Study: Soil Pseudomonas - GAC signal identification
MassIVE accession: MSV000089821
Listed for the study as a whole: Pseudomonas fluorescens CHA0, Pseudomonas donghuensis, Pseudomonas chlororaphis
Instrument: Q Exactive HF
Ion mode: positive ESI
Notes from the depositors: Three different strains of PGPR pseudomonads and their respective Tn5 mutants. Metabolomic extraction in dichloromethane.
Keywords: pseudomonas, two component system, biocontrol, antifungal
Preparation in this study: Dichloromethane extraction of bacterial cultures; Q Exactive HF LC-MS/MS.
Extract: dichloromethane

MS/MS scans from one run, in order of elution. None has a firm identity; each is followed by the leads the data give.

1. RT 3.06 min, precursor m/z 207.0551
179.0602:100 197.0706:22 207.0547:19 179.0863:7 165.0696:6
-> Likely phenazine-1-carboxylic acid, O=C(O)c1cccc2nc3ccccc3nc12 (C13H8N2O2, [M+H-H2O]+). This scan alone may not settle the call. Estimated probability 0.85.
Chance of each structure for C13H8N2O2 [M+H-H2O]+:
  phenazine-1-carboxylic acid, O=C(O)c1cccc2nc3ccccc3nc12 0.85
  none of these 0.15
Peak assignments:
  m/z 179.0602 C12H7N2+
  m/z 207.0547 C13H7N2O+ (precursor)

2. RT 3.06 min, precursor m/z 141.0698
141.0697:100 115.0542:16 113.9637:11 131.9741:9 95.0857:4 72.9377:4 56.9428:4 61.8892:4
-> Best ion formula, uncertain: C11H9+.

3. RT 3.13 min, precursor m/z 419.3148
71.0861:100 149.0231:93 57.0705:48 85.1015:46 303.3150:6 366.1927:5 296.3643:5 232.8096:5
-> Likely formula C26H42O4 ([M+H]+, ion C26H43O4+). Likely class: Benzene and substituted derivatives. Estimated probability 0.98.
Chance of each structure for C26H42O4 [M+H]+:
  Diisononyl phthalate, CC(C)CCCCCCOC(=O)c1ccccc1C(=O)OCCCCCCC(C)C 0.30
  Bis(3,5,5-trimethylhexyl) phthalate, CC(CCOC(=O)c1ccccc1C(=O)OCCC(C)CC(C)(C)C)CC(C)(C)C 0.05
  bis(2,4-dimethylheptyl) benzene-1,2-dicarboxylate, CCCC(C)CC(C)COC(=O)c1ccccc1C(=O)OCC(C)CC(C)CCC 0.03
  none of these 0.62
Peak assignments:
  m/z 57.0705 C4H9+
  m/z 71.0861 C5H11+
  m/z 85.1015 C6H13+
  m/z 149.0231 C8H5O3+

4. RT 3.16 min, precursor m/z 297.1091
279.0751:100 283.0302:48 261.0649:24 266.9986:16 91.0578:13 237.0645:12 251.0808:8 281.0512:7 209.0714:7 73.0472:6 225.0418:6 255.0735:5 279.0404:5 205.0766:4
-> Ion formula C16H18NaO4+; adduct and structure open. Another ion of the same compound would help confirm this. Much of the strong signal is not assigned to this ion.

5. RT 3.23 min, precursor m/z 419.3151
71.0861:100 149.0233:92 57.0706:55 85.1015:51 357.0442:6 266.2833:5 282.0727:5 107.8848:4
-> Likely formula C26H42O4 ([M+H]+, ion C26H43O4+). Likely class: Benzene and substituted derivatives. Estimated probability 0.98.
Chance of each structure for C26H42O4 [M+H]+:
  Diisononyl phthalate, CC(C)CCCCCCOC(=O)c1ccccc1C(=O)OCCCCCCC(C)C 0.30
  Bis(3,5,5-trimethylhexyl) phthalate, CC(CCOC(=O)c1ccccc1C(=O)OCCC(C)CC(C)(C)C)CC(C)(C)C 0.05
  bis(2,4-dimethylheptyl) benzene-1,2-dicarboxylate, CCCC(C)CC(C)COC(=O)c1ccccc1C(=O)OCC(C)CC(C)CCC 0.03
  none of these 0.62
Peak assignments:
  m/z 57.0706 C4H9+
  m/z 71.0861 C5H11+
  m/z 85.1015 C6H13+
  m/z 149.0233 C8H5O3+

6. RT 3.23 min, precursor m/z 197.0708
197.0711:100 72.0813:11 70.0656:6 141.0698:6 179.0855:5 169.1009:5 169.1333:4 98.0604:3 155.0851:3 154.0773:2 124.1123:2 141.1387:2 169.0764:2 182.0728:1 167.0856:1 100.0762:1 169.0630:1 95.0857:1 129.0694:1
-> Precursor loses CO to 169.0764. Low-mass fragments fit 169.0764 C11H9N2+, 141.0698 C11H9+, 100.0762 C5H10NO+, 72.0813 C4H10N+, 70.0656 C4H8N+. Possible markers: 70.0656 (proline immonium).

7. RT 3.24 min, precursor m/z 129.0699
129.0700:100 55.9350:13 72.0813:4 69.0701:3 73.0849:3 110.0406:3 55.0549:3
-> Ion formula C10H9+; adduct and structure open. May be an in-source fragment.

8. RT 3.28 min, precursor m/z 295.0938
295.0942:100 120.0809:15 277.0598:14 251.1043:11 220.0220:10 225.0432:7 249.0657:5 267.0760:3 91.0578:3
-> Precursor loses CO2 to 251.1043. Low-mass fragments fit 120.0809 C8H10N+. Possible markers: 120.0809 (phenylalanine immonium).

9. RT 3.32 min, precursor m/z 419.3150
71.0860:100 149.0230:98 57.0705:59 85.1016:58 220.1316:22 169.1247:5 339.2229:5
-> Likely formula C26H42O4 ([M+H]+, ion C26H43O4+). Likely class: Benzene and substituted derivatives. Estimated probability 0.97.
Chance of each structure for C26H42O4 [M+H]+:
  Diisononyl phthalate, CC(C)CCCCCCOC(=O)c1ccccc1C(=O)OCCCCCCC(C)C 0.30
  Bis(3,5,5-trimethylhexyl) phthalate, CC(CCOC(=O)c1ccccc1C(=O)OCCC(C)CC(C)(C)C)CC(C)(C)C 0.05
  bis(2,4-dimethylheptyl) benzene-1,2-dicarboxylate, CCCC(C)CC(C)COC(=O)c1ccccc1C(=O)OCC(C)CC(C)CCC 0.03
  none of these 0.62
Peak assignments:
  m/z 57.0705 C4H9+
  m/z 71.0860 C5H11+
  m/z 85.1016 C6H13+
  m/z 149.0230 C8H5O3+

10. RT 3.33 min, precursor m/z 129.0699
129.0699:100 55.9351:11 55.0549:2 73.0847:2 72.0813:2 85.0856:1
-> Ion formula C10H9+; adduct and structure open. May be an in-source fragment.

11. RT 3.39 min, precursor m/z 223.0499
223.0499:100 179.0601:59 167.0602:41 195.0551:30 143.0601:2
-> Likely formula C13H6N2O2 ([M+H]+, ion C13H7N2O2+). Estimated probability 0.77.
Chance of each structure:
  5-oxochromeno[4,3-b]pyridine-9-carbonitrile, N#Cc1ccc2oc(=O)c3cccnc3c2c1 as [M+H]+ 0.12
  2-Hydroxyphenanzine-1-Carboxylic acid, O=C(O)c1c(O)ccc2nc3ccccc3nc12 as [M+H-H2O]+ 0.03
  O=c1oc2c(c3c1=c1ccccc1=N3)C=CN=2 as [M+H]+ (in silico) 0.03
  none of these 0.82
Peak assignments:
  m/z 167.0602 C11H7N2+
  m/z 179.0601 C12H7N2+
  m/z 195.0551 C12H7N2O+
  m/z 223.0499 C13H7N2O2+ (precursor)

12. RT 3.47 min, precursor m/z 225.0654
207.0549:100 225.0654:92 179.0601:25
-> Likely phenazine-1-carboxylic acid, O=C(O)c1cccc2nc3ccccc3nc12 (C13H8N2O2, [M+H]+). Likely class: Diazanaphthalenes. Estimated probability 0.90.
Chance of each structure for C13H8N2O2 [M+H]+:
  phenazine-1-carboxylic acid, O=C(O)c1cccc2nc3ccccc3nc12 0.90
  none of these 0.10
Peak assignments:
  m/z 179.0601 C12H7N2+
  m/z 207.0549 C13H7N2O+
  m/z 225.0654 C13H9N2O2+ (precursor)

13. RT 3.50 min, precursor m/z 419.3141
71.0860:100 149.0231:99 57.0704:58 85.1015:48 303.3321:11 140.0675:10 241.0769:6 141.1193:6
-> Likely formula C26H42O4 ([M+H]+, ion C26H43O4+). Likely class: Benzene and substituted derivatives. Estimated probability 0.97.
Chance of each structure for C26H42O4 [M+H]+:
  Diisononyl phthalate, CC(C)CCCCCCOC(=O)c1ccccc1C(=O)OCCCCCCC(C)C 0.30
  Bis(3,5,5-trimethylhexyl) phthalate, CC(CCOC(=O)c1ccccc1C(=O)OCCC(C)CC(C)(C)C)CC(C)(C)C 0.05
  bis(2,4-dimethylheptyl) benzene-1,2-dicarboxylate, CCCC(C)CC(C)COC(=O)c1ccccc1C(=O)OCC(C)CC(C)CCC 0.03
  none of these 0.62
Peak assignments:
  m/z 57.0704 C4H9+
  m/z 71.0860 C5H11+
  m/z 85.1015 C6H13+
  m/z 149.0231 C8H5O3+

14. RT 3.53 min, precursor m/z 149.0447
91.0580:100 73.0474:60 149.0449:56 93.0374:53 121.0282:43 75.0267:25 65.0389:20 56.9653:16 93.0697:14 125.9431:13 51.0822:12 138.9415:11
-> No annotation.

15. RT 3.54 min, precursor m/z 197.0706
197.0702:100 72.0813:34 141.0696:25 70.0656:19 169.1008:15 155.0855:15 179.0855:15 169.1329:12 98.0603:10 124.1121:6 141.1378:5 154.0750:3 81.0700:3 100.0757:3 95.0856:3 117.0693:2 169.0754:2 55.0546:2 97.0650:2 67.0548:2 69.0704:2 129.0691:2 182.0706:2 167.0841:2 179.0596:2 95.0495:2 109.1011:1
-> Best ion formula, uncertain: C12H9N2O+. Another ion of the same compound would help confirm this.

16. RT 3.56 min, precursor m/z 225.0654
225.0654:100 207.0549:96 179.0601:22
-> Likely phenazine-1-carboxylic acid, O=C(O)c1cccc2nc3ccccc3nc12 (C13H8N2O2, [M+H]+). Likely class: Diazanaphthalenes. Estimated probability 0.90.
Chance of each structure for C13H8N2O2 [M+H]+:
  phenazine-1-carboxylic acid, O=C(O)c1cccc2nc3ccccc3nc12 0.90
  none of these 0.10
Peak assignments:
  m/z 179.0601 C12H7N2+
  m/z 207.0549 C13H7N2O+
  m/z 225.0654 C13H9N2O2+ (precursor)

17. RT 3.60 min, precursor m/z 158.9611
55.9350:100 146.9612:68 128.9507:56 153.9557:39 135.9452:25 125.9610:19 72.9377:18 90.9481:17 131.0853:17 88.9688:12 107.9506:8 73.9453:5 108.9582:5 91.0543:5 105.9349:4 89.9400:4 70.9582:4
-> Likely inorganic or metal-containing ion. Estimated probability 0.80.

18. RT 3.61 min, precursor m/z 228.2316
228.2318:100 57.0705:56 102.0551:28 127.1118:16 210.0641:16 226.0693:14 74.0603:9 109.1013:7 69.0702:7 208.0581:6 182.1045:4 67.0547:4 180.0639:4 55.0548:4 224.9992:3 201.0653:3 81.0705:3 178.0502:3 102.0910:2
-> Best ion formula, uncertain: C14H30NO+. This scan alone may not settle the call. Estimated probability 0.85.
Chance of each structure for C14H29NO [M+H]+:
  Tetradecanamide, CCCCCCCCCCCCCC(N)=O 0.11
  none of these 0.89
Peak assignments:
  m/z 55.0548 C4H7+
  m/z 57.0705 C4H9+
  m/z 67.0547 C5H7+
  m/z 69.0702 C5H9+
  m/z 74.0603 C3H8NO+
  m/z 81.0705 C6H9+
  m/z 102.0910 C5H12NO+
  m/z 109.1013 C8H13+
  m/z 127.1118 C8H15O+
  m/z 228.2318 C14H30NO+ (precursor)

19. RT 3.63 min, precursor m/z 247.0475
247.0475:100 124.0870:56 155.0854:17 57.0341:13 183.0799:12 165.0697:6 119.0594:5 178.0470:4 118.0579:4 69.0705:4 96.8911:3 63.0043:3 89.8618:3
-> Best ion formula, uncertain: C13H8N2NaO2+. Another ion of the same compound would help confirm this.
